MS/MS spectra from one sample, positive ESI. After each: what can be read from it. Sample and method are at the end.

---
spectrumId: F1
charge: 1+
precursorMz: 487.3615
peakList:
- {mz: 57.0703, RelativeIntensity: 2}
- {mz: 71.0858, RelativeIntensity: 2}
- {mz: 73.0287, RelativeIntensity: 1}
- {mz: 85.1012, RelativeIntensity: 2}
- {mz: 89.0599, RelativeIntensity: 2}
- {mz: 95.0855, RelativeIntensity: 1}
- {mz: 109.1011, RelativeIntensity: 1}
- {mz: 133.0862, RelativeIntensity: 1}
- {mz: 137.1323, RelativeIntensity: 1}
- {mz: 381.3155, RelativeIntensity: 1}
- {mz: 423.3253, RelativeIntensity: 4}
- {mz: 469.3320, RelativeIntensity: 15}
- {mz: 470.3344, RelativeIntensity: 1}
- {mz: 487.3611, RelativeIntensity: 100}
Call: Low-mass fragments fit 133.0862 C6H13O3+, 95.0855 C7H11+, 89.0599 C4H9O2+, 85.1012 C6H13+, 73.0287 C3H5O2+, 71.0858 C5H11+, 57.0703 C4H9+. Candidate ion formulas, none certain: C28H47N4O3+ 0.40. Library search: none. It comes off at 455 s.

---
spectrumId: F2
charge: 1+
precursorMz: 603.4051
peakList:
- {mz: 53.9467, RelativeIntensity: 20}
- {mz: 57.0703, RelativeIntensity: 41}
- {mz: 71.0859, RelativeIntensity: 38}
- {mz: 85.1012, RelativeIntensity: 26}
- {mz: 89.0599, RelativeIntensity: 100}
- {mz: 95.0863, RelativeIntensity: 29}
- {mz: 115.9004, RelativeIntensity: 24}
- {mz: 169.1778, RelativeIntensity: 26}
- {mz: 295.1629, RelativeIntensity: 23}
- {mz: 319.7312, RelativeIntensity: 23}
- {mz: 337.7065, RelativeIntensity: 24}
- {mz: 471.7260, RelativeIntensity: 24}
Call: Low-mass fragments fit 95.0863 C7H11+, 89.0599 C4H9O2+, 85.1012 C6H13+, 71.0859 C5H11+, 57.0703 C4H9+. Possible markers: 89.0599 (polyethylene glycol unit). Candidate ion formulas, none certain: C39H55O5+ 0.26. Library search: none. It comes off at 459 s.

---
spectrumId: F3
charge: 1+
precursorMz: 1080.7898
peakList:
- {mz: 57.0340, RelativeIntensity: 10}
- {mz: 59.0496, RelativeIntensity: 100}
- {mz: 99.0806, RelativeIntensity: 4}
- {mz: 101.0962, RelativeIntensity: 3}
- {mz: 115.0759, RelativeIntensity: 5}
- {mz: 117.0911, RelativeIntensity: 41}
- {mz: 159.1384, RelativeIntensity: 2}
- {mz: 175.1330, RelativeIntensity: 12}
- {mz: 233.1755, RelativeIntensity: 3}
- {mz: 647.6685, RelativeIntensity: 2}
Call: Tentatively CC(O)COC(C)COC(C)COC(C)COC(C)COC(C)COC(C)COC(C)COC(C)COC(C)COC(C)COC(C)COC(C)COC(C)COC(C)COC(C)COC(C)COC(C)CO (C54H110O19, [M+NH4]+). (p = 0.56). It comes off at 452 s.
Annotated peaks: 175.1330 C9H19O3+; 117.0911 C6H13O2+; 115.0759 C6H11O2+; 59.0496 C3H7O+; 57.0340 C3H5O+
Chance of each structure for C54H110O19 [M+NH4]+: CC(O)COC(C)COC(C)COC(C)COC(C)COC(C)COC(C)COC(C)COC(C)COC(C)COC(C)COC(C)COC(C)COC(C)COC(C)COC(C)COC(C)COC(C)CO, p=0.56; none of these, p=0.44

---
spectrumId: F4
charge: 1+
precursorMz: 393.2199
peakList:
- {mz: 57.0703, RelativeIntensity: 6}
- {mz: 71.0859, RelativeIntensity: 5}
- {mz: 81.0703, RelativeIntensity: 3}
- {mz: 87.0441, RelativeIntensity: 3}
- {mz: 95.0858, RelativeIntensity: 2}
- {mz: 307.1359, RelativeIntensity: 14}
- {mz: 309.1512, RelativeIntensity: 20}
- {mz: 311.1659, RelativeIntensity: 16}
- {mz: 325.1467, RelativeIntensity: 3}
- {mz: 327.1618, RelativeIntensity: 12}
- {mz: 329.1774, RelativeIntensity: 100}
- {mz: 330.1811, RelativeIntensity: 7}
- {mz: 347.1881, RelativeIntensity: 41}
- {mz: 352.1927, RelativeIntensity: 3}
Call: Low-mass fragments fit 71.0859 C5H11+, 57.0703 C4H9+. Formula: undetermined. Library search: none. It comes off at 497 s.

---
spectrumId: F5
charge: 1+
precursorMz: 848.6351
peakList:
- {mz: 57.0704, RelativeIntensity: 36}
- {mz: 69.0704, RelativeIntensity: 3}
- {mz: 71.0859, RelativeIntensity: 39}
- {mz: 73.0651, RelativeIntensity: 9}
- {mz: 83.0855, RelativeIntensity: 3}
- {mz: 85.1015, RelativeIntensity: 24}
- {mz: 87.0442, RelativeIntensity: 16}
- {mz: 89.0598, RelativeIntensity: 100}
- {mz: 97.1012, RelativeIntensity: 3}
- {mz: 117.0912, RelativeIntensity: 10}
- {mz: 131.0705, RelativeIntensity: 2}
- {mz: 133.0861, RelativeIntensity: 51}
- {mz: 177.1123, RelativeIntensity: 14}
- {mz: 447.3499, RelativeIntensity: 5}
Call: Low-mass fragments fit 133.0861 C6H13O3+, 117.0912 C6H13O2+, 89.0598 C4H9O2+, 87.0442 C4H7O2+, 85.1015 C6H13+, 73.0651 C4H9O+, 71.0859 C5H11+, 57.0704 C4H9+. Possible markers: 133.0861 (polyethylene glycol unit), 89.0598 (polyethylene glycol unit). Formula: undetermined. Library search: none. It comes off at 445 s.

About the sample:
Mass spectrometer: Q Exactive
This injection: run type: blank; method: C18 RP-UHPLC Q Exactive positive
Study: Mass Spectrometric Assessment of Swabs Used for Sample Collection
